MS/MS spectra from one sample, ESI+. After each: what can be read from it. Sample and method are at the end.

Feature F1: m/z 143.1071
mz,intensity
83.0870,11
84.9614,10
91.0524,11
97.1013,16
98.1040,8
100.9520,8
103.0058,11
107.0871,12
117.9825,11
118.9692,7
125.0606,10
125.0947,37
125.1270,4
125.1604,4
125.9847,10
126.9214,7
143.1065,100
The ion is C8H15O2+. A better scan would help confirm this. Retention 112 s.

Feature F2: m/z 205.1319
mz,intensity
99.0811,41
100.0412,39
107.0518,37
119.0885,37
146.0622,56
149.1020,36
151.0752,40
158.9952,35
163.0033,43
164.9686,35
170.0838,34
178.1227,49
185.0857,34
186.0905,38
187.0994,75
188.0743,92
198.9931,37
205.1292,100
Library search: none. No formula scored well. Low-mass fragments fit 99.0811 C6H11O+. Retention 102 s.

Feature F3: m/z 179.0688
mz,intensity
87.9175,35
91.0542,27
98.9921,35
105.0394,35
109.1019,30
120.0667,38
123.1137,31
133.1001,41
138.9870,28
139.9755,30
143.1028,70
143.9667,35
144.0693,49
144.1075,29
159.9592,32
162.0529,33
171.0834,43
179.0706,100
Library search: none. No formula scored well. Low-mass fragments fit 91.0542 C7H7+. Often a marker: 91.0542 (benzyl or tropylium); isomers are possible. Retention 103 s.

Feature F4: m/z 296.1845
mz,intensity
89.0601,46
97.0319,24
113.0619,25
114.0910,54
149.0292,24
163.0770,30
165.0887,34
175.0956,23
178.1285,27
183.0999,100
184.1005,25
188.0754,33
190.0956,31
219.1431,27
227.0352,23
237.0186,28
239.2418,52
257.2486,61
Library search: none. No formula scored well. Low-mass fragments fit 89.0601 C4H9O2+. Often a marker: 89.0601 (polyethylene glycol unit); isomers are possible. Retention 99 s.

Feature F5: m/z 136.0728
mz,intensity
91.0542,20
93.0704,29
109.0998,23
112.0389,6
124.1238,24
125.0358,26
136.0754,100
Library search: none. No formula scored well. Retention 104 s.

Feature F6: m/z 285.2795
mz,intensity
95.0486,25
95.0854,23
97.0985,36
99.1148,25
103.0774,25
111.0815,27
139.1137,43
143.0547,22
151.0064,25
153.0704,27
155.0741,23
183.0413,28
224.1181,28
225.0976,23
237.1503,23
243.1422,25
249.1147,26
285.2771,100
Ion formula probably C18H37O2+. Some main peaks are unassigned, so the spectrum may be mixed. Retention 112 s.

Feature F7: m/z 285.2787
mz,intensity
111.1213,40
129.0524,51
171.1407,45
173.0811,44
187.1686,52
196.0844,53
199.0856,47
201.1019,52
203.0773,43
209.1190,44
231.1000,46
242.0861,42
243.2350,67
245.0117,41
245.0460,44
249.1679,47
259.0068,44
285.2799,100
Ion formula probably C18H37O2+. Some main peaks are unassigned, so the spectrum may be mixed. Retention 111 s.

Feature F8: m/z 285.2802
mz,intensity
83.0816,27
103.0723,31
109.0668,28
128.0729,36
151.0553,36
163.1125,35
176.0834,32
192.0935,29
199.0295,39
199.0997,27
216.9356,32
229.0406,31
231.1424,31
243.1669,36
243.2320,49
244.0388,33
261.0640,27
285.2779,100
Ion formula probably C18H37O2+. Some main peaks are unassigned, so the spectrum may be mixed. Retention 99 s.

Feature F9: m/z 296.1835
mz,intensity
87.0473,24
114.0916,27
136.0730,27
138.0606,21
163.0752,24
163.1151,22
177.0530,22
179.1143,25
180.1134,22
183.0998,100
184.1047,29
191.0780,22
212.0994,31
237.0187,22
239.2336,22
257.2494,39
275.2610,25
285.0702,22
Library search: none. No formula scored well. Retention 98 s.

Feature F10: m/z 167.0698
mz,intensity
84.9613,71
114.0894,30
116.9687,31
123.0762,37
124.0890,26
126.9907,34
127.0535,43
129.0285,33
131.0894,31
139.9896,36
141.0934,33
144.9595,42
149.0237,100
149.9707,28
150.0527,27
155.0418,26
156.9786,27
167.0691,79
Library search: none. No formula scored well. Retention 103 s.

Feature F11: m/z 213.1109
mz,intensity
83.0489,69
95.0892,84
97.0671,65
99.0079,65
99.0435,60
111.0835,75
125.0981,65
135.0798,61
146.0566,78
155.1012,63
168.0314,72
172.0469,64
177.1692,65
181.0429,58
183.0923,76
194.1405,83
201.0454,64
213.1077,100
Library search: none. No formula scored well. Low-mass fragments fit 99.0079 C4H3O3+. Retention 105 s.

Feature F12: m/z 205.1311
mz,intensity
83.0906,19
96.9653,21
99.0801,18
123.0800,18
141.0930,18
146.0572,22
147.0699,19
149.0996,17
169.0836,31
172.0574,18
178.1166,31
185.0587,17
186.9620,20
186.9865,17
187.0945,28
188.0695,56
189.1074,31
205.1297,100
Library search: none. No formula scored well. Mass differences fit C3H9N to 146.0572. Retention 100 s.

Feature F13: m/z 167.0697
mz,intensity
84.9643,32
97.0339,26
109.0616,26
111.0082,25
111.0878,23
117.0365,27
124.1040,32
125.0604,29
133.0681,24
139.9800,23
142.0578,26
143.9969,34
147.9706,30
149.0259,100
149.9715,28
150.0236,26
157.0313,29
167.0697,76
Ion formula probably C9H11O3+. A better scan would help confirm this. Some main peaks are unassigned, so the spectrum may be mixed. Retention 97 s.

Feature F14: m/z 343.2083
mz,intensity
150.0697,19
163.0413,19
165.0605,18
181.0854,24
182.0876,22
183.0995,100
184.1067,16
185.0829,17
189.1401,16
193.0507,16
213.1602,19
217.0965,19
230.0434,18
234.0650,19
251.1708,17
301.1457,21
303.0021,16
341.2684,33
Ion formula probably C16H32NaO6+. A better scan would help confirm this. Some main peaks are unassigned, so the spectrum may be mixed. Retention 106 s.

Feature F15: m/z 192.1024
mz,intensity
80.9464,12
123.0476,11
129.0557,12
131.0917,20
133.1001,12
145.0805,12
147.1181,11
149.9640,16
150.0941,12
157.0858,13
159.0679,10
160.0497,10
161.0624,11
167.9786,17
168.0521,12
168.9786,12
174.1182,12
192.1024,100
Ion formula probably C11H14NO2+. Some main peaks are unassigned, so the spectrum may be mixed. Retention 100 s.

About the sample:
Listed for the study as a whole: Homo sapiens, environmental samples
Instrument: maXis
Preparation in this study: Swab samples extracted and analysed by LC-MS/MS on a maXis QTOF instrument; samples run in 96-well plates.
Material: house floor surface
Project: Amazon skin and environmental samples
